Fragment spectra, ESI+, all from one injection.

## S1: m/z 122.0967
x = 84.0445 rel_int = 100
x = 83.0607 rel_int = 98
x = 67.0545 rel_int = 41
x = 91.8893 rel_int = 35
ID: Ion formula probably C8H12N+. Some main peaks are unassigned, so the spectrum may be mixed. Observed at 6.7 min.

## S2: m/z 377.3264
x = 89.0598 rel_int = 100
x = 133.0862 rel_int = 45
x = 195.1233 rel_int = 20 assignment = C8H19O5+
x = 151.0963 rel_int = 9 assignment = C6H15O4+
x = 107.0703 rel_int = 6 assignment = C4H11O3+
x = 99.0441 rel_int = 6 assignment = C5H7O2+
x = 97.0647 rel_int = 5 assignment = C6H9O+
x = 177.1126 rel_int = 5
x = 90.0637 rel_int = 4
x = 123.0808 rel_int = 4 assignment = C8H11O+
x = 57.0703 rel_int = 4
x = 101.0594 rel_int = 4
x = 252.9920 rel_int = 3
x = 318.0225 rel_int = 3
ID: Tentatively 2-[2-[2-(2-tridecoxyethoxy)ethoxy]ethoxy]ethanol, CCCCCCCCCCCCCOCCOCCOCCOCCO or a related isomer (C21H44O5, [M+H]+). Class: Organooxygen compounds. Confidence 0.51. Observed at 6.8 min.
Chance of each structure for C21H44O5 [M+H]+: 2-[2-[2-(2-tridecoxyethoxy)ethoxy]ethoxy]ethanol, CCCCCCCCCCCCCOCCOCCOCCOCCO (0.42) | none of these (0.58)

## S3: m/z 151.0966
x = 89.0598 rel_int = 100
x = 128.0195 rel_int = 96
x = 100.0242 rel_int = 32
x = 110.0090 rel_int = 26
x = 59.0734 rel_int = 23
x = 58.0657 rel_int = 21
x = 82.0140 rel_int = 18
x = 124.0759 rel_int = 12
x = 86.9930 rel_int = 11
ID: [M+H]+ of C6H14O4, probably Triethylene glycol, OCCOCCOCCO. Some main peaks are unassigned, so the spectrum may be mixed. Observed at 6.8 min.

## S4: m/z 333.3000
x = 89.0599 rel_int = 100
x = 151.0967 rel_int = 30 assignment = C6H15O4+
x = 149.0600 rel_int = 22
x = 150.0635 rel_int = 17
x = 133.0865 rel_int = 13
x = 107.9669 rel_int = 11
x = 97.0648 rel_int = 8 assignment = C6H9O+
x = 107.0705 rel_int = 7 assignment = C4H11O3+
x = 91.8907 rel_int = 6
x = 99.0444 rel_int = 5 assignment = C5H7O2+
x = 184.8887 rel_int = 5
x = 115.0751 rel_int = 5 assignment = C6H11O2+
x = 113.0593 rel_int = 5 assignment = C6H9O2+
x = 190.1826 rel_int = 4
x = 71.0858 rel_int = 4
x = 216.8131 rel_int = 4
ID: Tentatively 2-[2-(2-tridecoxyethoxy)ethoxy]ethanol, CCCCCCCCCCCCCOCCOCCOCCO or a related isomer (C19H40O4, [M+H]+). Confidence 0.67. Observed at 6.8 min.
Chance of each structure for C19H40O4 [M+H]+: 2-[2-(2-tridecoxyethoxy)ethoxy]ethanol, CCCCCCCCCCCCCOCCOCCOCCO (0.67) | 2-[2-[2-(11-methyldodecoxy)ethoxy]ethoxy]ethanol, CC(C)CCCCCCCCCCOCCOCCOCCO (0.03) | none of these (0.30)

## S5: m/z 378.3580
x = 89.0599 rel_int = 100
x = 133.0864 rel_int = 45
x = 151.0965 rel_int = 33 assignment = C6H15O4+
x = 195.1230 rel_int = 22
x = 97.0650 rel_int = 18 assignment = C6H9O+
x = 99.0442 rel_int = 17 assignment = C5H7O2+
x = 123.1167 rel_int = 11 assignment = C9H15+
x = 123.0808 rel_int = 9 assignment = C8H11O+
x = 90.0632 rel_int = 9
x = 111.0806 rel_int = 8 assignment = C7H11O+
x = 55.0547 rel_int = 7 assignment = C4H7+
x = 95.0855 rel_int = 7 assignment = C7H11+
x = 123.9412 rel_int = 7
x = 57.0340 rel_int = 7 assignment = C3H5O+
x = 57.0705 rel_int = 6 assignment = C4H9+
x = 71.0495 rel_int = 6 assignment = C4H7O+
x = 113.0599 rel_int = 6 assignment = C6H9O2+
x = 107.9673 rel_int = 6
x = 139.0760 rel_int = 6
x = 95.0490 rel_int = 5 assignment = C6H7O+
x = 346.9521 rel_int = 5
x = 282.2393 rel_int = 5
x = 131.0710 rel_int = 5 assignment = C6H11O3+
x = 102.0614 rel_int = 5
x = 115.0756 rel_int = 5 assignment = C6H11O2+
x = 104.8798 rel_int = 5
x = 60.0757 rel_int = 5
x = 65.0060 rel_int = 4
x = 60.0785 rel_int = 4
ID: C21H48NO4+; most likely C21H44O4 as [M+NH4]+. No structure assigned. This scan alone may not settle the call. Confidence 0.74. Observed at 6.8 min.
Chance of each structure for C21H44O4 [M+NH4]+: 2-[2-(2-pentadecoxyethoxy)ethoxy]ethanol, CCCCCCCCCCCCCCCOCCOCCOCCO (0.46) | none of these (0.54)

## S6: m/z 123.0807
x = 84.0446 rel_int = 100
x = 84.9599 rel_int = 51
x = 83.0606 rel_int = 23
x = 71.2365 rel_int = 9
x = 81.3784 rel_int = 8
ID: Ion formula probably C8H11O+. This scan alone may not settle the call. Some main peaks are unassigned, so the spectrum may be mixed. Observed at 7.0 min.

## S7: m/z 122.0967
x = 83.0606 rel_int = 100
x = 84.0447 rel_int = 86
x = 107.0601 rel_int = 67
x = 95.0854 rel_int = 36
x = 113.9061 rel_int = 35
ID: Ion formula probably C8H12N+. This scan alone may not settle the call. Some main peaks are unassigned, so the spectrum may be mixed. Observed at 7.1 min.

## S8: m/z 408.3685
x = 89.0599 rel_int = 100
x = 133.0863 rel_int = 52
x = 195.1233 rel_int = 45 assignment = C8H19O5+
x = 151.0967 rel_int = 8 assignment = C6H15O4+
x = 107.0706 rel_int = 7 assignment = C4H11O3+
x = 177.1124 rel_int = 7
x = 196.1262 rel_int = 3
x = 71.0858 rel_int = 3
x = 107.9671 rel_int = 2
x = 85.1015 rel_int = 2
ID: Tentatively 2-[2-[2-(2-tetradecoxyethoxy)ethoxy]ethoxy]ethanol, CCCCCCCCCCCCCCOCCOCCOCCOCCO or a related isomer (C22H46O5, [M+NH4]+). Confidence 0.65. Observed at 7.1 min.
Chance of each structure for C22H46O5 [M+NH4]+: 2-[2-[2-(2-tetradecoxyethoxy)ethoxy]ethoxy]ethanol, CCCCCCCCCCCCCCOCCOCCOCCOCCO (0.65) | none of these (0.35)

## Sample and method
Species: Homo sapiens
Mass spectrometer: Q Exactive
Material: tooth crown (enamel and dentin)
Method: C18 LC-MS/MS positive mode DDA, Q Exactive
Treatment: hydrogen peroxide bleaching
Dataset: phase 3 300 human teeth samples
Accession: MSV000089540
